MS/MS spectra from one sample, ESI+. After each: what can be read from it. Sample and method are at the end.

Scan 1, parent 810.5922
184.0720/1.00 | 207.9962/0.28 | 295.0813/0.19 | 146.9831/0.17 <C4H4O4P+> | 339.2883/0.16 <C21H39O3+> | 626.5879/0.15 <C42H76NO2+ (C4H9O6P lost)> |
185.0748/0.14 | 810.5986/0.14 <precursor> | 367.0932/0.14 | 271.0831/0.13 | 216.9308/0.13 | 124.9997/0.12 <C2H6O4P+> |
147.9852/0.12 | 109.0982/0.12 | 120.9656/0.12 | 279.1144/0.12 | 443.2188/0.12 | 605.5365/0.12
Annotation: Probably PC 38:4, C46H84NO8P, as [M+H]+. This scan alone may not settle the call. (p = 0.73). Elutes at 10.5 min.

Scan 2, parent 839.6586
184.0714/1.00 | 207.9969/0.38 | 185.1076/0.23 | 579.5345/0.22 | 778.5966/0.22 | 836.6420/0.20 |
836.8203/0.16 | 656.5941/0.15 <C43H78NO3+ (C5H14NO4P lost)> | 512.2115/0.15 | 175.0834/0.14 | 368.1268/0.14 | 466.2348/0.13 |
837.6735/0.13 | 776.5961/0.12 <C46H83NO6P+ (C2H9NO lost)> | 605.7280/0.12 | 674.6166/0.12 | 255.9957/0.12 | 436.7568/0.12
Annotation: A weak lead: PC O-40:5, C48H88NO7P, [M+NH4]+. This scan alone may not settle the call. (p = 0.68). Elutes at 8.0 min.

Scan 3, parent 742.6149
241.0705/1.00 <C11H13O6+> | 242.0738/0.33 | 239.0537/0.31 <C11H11O6+> | 259.0791/0.20 <C11H15O7+> | 223.0565/0.16 | 221.0392/0.15 |
633.4348/0.12 | 257.0656/0.12 <C11H13O7+> | 371.2141/0.12 | 169.0480/0.11 <C8H9O4+> | 605.5521/0.11 <C39H73O4+ (C4H11NO4 lost)> | 163.0029/0.11 |
369.1909/0.10 <C19H29O7+> | 121.0709/0.10 | 200.1213/0.10 | 581.0974/0.10 | 151.0758/0.09 <C9H11O2+> | 233.0226/0.09
Annotation: Ion formula probably C43H84NO8+. This scan alone may not settle the call. (p = 0.70). Elutes at 12.6 min.

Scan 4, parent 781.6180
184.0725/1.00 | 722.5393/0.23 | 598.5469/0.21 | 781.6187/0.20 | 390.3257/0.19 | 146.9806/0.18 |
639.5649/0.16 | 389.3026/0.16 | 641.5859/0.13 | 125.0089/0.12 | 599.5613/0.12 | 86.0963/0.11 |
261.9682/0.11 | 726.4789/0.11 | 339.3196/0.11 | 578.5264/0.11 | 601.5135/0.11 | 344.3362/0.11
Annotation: Mass differences fit C3H9N to 722.5393. By mass alone: 86.0963 C5H12N+. Formula: undetermined. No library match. Elutes at 9.4 min.

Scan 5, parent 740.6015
239.0549/1.00 <C11H11O6+> | 257.0648/0.39 <C11H13O7+> | 240.0538/0.21 | 221.0466/0.14 | 241.0683/0.13 <C11H13O6+> | 240.0321/0.11 |
481.3229/0.11 | 85.1031/0.11 | 226.9577/0.11 | 633.4227/0.11 | 194.8109/0.10 | 149.0548/0.10 |
213.0711/0.10 | 216.0001/0.10 | 681.2672/0.10 | 369.2115/0.10 | 197.0480/0.09 | 225.0354/0.09
Annotation: Ion formula probably C43H82NO8+. (p = 0.54). Elutes at 12.3 min.

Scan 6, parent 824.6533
184.0723/1.00 | 185.0727/0.13 | 146.9812/0.11 | 186.0754/0.11 | 820.6147/0.10 | 124.9988/0.09 <C2H6O4P+> |
152.8983/0.08 | 295.0101/0.08 | 86.0952/0.07 <C5H12N+> | 187.1062/0.07 | 635.5926/0.07 <C41H79O4+ (C7H12NO3P lost)> | 640.5938/0.07 |
420.7177/0.06 | 815.7022/0.06 | 478.3259/0.06 <C24H49NO6P+> | 289.1702/0.06 | 324.7915/0.06 | 397.9885/0.06
Annotation: Likely formula C48H90NO7P ([M+H]+, ion C48H91NO7P+). Class: Glycerophospholipids. (p = 0.83). Elutes at 9.1 min.

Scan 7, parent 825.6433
184.0733/1.00 | 687.6185/0.11 | 185.0737/0.10 | 367.2541/0.08 | 464.1557/0.08 | 825.6424/0.08 <precursor> |
766.5558/0.07 | 710.8709/0.07 | 125.0934/0.06 | 204.0831/0.06 | 120.9637/0.06 | 123.1158/0.06 <C9H15+> |
568.2027/0.06 | 763.5499/0.06 | 138.0617/0.05 | 279.0941/0.05 | 771.5904/0.05 | 124.9978/0.05 <C4HN2O3+>
Annotation: Ion formula probably C47H90N2O7P+. Elutes at 8.7 min.

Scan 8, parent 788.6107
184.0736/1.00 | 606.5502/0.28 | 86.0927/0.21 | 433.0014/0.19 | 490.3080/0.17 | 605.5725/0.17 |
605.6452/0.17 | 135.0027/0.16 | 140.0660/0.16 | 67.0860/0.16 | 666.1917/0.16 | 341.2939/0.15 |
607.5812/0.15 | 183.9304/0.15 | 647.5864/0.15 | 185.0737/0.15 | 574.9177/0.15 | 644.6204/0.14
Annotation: Ion formula probably C44H87NO8P+. This scan alone may not settle the call. Elutes at 6.6 min.

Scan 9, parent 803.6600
184.0728/1.00 | 661.6130/0.16 | 659.5839/0.12 | 186.0725/0.10 | 803.6687/0.08 <precursor> | 149.1315/0.08 <C11H17+> |
120.9680/0.08 <C2H2O4P+> | 339.2866/0.07 <C21H39O3+> | 660.6024/0.07 <C39H83NO4P+ (C6H9NO3 lost)> | 801.6859/0.07 | 353.2345/0.07 | 222.0841/0.06 |
409.1777/0.06 | 465.2266/0.06 | 607.0006/0.06 | 759.9942/0.06 | 434.1311/0.06 | 266.2614/0.05
Annotation: Ion formula probably C45H92N2O7P+. This scan alone may not settle the call. (p = 0.79). Elutes at 7.7 min.

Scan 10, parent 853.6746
184.0746/1.00 | 794.6006/0.49 <C44H86NNaO7P+ (C3H9N lost)> | 851.6622/0.29 | 670.5981/0.28 | 190.1075/0.24 <C8H16NO4+> | 792.5784/0.19 |
520.3727/0.18 | 146.9839/0.18 <C4H4O4P+> | 407.2697/0.18 | 271.1915/0.17 | 579.5344/0.17 | 643.4945/0.17 |
670.5589/0.16 | 117.9177/0.16 | 185.0807/0.16 | 711.6492/0.16 | 763.4775/0.16 | 504.1140/0.16
Annotation: Ion formula probably C47H95N2NaO7P+. This ion alone may not settle the call. (p = 0.68). Elutes at 9.5 min.

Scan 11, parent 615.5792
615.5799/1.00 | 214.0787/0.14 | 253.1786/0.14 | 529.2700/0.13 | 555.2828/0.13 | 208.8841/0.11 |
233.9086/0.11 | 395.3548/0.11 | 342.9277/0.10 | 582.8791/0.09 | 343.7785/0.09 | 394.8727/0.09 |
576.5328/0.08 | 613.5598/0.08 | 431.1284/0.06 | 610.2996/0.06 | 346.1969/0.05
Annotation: Ion formula probably C38H76N2NaO2+. This ion alone may not settle the call. Elutes at 9.6 min.

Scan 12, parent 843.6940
184.0712/1.00 | 661.6175/0.26 | 659.5958/0.19 | 207.9976/0.12 | 843.6865/0.10 <precursor> | 235.1267/0.09 |
718.5757/0.09 <C40H81NO7P+ (C8H15N lost)> | 147.1209/0.09 | 306.2732/0.09 | 781.6129/0.08 <C45H86N2O6P+ (C3H10O lost)> | 97.1094/0.08 | 168.0381/0.08 |
627.5246/0.08 | 285.2354/0.08 | 86.0907/0.08 | 703.6119/0.08 | 603.5219/0.07 | 124.9964/0.07 <C4HN2O3+>
Annotation: Probably PC O-40:3, C48H92NO7P, as [M+NH4]+. (p = 0.74). Elutes at 8.4 min.

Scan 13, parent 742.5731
184.0725/1.00 | 605.5511/0.95 <C39H73O4+ (C3H8NO3P lost)> | 603.5421/0.23 <C36H76O4P+ (C6H5NO3 lost)> | 604.5344/0.21 | 683.5013/0.21 <C39H72O7P+ (C3H9N lost)> | 341.3145/0.19 |
233.1771/0.17 | 265.2484/0.17 | 586.5434/0.17 | 97.0958/0.16 | 95.0816/0.16 | 135.0026/0.15 |
247.2554/0.15 | 87.0396/0.15 | 466.1234/0.15 | 309.1363/0.14 | 269.2280/0.14 | 324.7845/0.14
Annotation: A weak lead: PC O-34:3, C42H80NO7P, [M+H]+. (p = 0.57). Elutes at 10.2 min.

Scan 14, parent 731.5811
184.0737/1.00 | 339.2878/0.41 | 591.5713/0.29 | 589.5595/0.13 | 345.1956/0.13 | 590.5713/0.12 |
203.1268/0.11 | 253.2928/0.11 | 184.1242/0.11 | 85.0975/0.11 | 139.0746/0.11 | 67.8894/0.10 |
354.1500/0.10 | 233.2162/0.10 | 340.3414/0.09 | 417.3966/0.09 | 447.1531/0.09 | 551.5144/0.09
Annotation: Ion formula probably C41H81NO7P+. What was isolated is the M+1 isotope of that ion. (p = 0.50). Elutes at 9.2 min.

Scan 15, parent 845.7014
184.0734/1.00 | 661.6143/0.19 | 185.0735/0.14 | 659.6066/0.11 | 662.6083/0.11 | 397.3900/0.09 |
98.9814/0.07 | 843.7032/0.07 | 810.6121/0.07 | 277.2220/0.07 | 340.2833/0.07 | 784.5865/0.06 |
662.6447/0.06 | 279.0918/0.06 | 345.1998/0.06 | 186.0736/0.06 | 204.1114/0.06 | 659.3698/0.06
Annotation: Ion formula probably C48H96N2O7P+. What was isolated is the M+2 isotope of that ion. (p = 0.51). Elutes at 8.6 min.

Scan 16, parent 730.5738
184.0709/1.00 | 339.2868/0.37 <C21H39O3+> | 589.5527/0.31 <C39H73O3+ (C2H8NO4P lost)> | 591.5682/0.25 <C39H75O3+ (C2H6NO4P lost)> | 337.2823/0.24 | 687.4502/0.22 |
686.4381/0.21 | 392.2917/0.20 | 169.0442/0.19 | 340.2897/0.19 | 590.5604/0.18 <C35H77NO3P+ (C6H4O4 lost)> | 685.4280/0.16 |
305.1535/0.13 | 81.0750/0.12 | 150.1013/0.12 | 629.4819/0.12 | 592.5714/0.12 | 209.2663/0.11
Annotation: Ion formula probably C41H81NO7P+. Class: Glycerophospholipids. (p = 0.81). Elutes at 9.6 min.

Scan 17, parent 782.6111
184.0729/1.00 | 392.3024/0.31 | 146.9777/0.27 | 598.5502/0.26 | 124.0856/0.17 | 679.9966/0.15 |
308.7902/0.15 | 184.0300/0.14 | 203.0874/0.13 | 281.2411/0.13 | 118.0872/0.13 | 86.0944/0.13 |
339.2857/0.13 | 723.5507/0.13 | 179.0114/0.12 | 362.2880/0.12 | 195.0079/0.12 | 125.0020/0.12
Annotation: By mass alone: 118.0872 C5H12NO2+. Formula: undetermined. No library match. Elutes at 9.8 min.

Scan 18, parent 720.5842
184.0722/1.00 | 577.5209/0.37 <C37H69O4+ (C3H14NO3P lost)> | 604.5349/0.18 | 579.5311/0.16 <C37H71O4+ (C3H12NO3P lost)> | 124.9977/0.14 | 605.5606/0.14 <C36H78O4P+ (C4H5NO3 lost)> |
578.5270/0.13 | 577.5695/0.13 | 720.5940/0.12 <precursor> | 241.0557/0.11 | 308.2177/0.10 | 185.0756/0.10 |
265.0109/0.10 | 385.2242/0.10 | 717.7133/0.10 | 240.2417/0.09 | 258.8246/0.09 | 281.1278/0.09 <C15H22O3P+>
Annotation: A weak lead: PC O-32:0, C40H82NO7P, [M+H]+. This scan alone may not settle the call. (p = 0.67). Elutes at 8.8 min.

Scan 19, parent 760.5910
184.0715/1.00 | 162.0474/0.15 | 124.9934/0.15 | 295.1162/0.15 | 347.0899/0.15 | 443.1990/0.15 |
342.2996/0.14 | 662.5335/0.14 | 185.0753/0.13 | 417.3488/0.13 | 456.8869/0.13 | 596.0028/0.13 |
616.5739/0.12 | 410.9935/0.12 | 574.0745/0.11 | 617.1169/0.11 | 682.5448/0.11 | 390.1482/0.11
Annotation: Ion formula probably C42H83NO8P+. This scan alone may not settle the call. Elutes at 7.2 min.

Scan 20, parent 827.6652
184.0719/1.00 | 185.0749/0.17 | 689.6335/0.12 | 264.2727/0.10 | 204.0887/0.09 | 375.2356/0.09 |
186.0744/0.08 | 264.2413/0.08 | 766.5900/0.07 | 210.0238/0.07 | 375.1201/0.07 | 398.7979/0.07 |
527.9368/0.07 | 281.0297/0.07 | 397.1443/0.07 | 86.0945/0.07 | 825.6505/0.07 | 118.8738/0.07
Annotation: Ion formula probably C47H92N2O7P+. Elutes at 7.2 min.

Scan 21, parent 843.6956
184.0740/1.00 | 659.5957/0.20 | 661.6105/0.20 | 184.0983/0.20 | 660.5942/0.16 | 388.9594/0.15 |
208.9939/0.15 <C4H6N2O6P+> | 145.1075/0.14 | 235.2672/0.14 | 155.1087/0.13 | 185.0738/0.13 | 165.1672/0.12 |
380.0840/0.12 | 339.0013/0.12 | 782.6055/0.11 | 782.5797/0.11 | 408.2052/0.11 | 86.0908/0.10
Annotation: A weak lead: PC O-40:3, C48H92NO7P, [M+NH4]+. (p = 0.57). Elutes at 7.9 min.

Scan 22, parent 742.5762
184.0730/1.00 | 605.5512/0.75 <C39H73O4+ (C3H8NO3P lost)> | 684.4995/0.17 <C38H71NO7P+ (C4H10 lost)> | 683.5048/0.16 | 606.5624/0.16 | 603.5314/0.11 <C39H71O4+ (C3H10NO3P lost)> |
339.2867/0.11 <C21H39O3+> | 267.2720/0.10 | 141.1412/0.09 | 633.4516/0.09 | 147.1119/0.09 | 97.1078/0.09 |
111.1116/0.08 | 742.5793/0.08 <precursor> | 102.0850/0.08 | 516.5999/0.07 | 138.0551/0.07 <C7H8NO2+> | 244.2365/0.07
Annotation: A weak lead: PC O-34:3, C42H80NO7P, [M+H]+. (p = 0.62). Elutes at 9.3 min.

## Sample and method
MS platform: maXis
This injection: run type: blank
Title: 3D WinCF Tubes
